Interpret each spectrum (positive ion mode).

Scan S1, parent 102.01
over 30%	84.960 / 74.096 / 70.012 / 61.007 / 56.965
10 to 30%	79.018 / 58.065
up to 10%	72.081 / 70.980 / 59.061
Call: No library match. No formula scored well. Retention 69 s.

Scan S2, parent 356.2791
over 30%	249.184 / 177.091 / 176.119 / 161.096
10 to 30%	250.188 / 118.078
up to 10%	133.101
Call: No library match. No formula scored well. Retention 73 s.

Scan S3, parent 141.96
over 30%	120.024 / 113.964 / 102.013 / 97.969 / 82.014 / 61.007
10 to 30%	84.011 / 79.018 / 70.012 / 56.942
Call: Likely iron adduct ion: FeC3H4NO2+. This scan alone may not settle the call. (p = 0.89). Retention 69 s.

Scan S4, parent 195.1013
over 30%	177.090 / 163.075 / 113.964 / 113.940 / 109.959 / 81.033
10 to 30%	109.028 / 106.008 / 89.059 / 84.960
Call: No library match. No formula scored well. By mass alone: 89.059 C4H9O2+. Commonly read as 89.059 (polyethylene glycol unit), though other structures fit. Retention 67 s.

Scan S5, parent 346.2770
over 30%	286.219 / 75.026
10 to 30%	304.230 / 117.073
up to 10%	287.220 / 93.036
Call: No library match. No formula scored well. Retention 67 s.

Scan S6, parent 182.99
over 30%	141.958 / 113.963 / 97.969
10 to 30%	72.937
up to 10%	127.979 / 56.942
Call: Likely inorganic or metal-containing ion. (p = 0.80). Retention 67 s.

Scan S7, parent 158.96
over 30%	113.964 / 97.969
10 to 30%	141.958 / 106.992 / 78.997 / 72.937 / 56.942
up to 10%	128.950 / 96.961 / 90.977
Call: Likely inorganic or metal-containing ion. (p = 0.80). Retention 69 s.

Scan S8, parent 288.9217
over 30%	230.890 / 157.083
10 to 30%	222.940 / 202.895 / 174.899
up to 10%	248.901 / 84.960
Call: Likely inorganic or metal-containing ion. (p = 0.80). Retention 70 s.

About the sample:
Listed for the study as a whole: Bacteria, Fungi
Mass spectrometer: Q Exactive Plus
Material: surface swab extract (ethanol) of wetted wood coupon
Method: reverse phase LC-MS/MS, Q Exactive Plus
Extract: ethanol swab extract
Project: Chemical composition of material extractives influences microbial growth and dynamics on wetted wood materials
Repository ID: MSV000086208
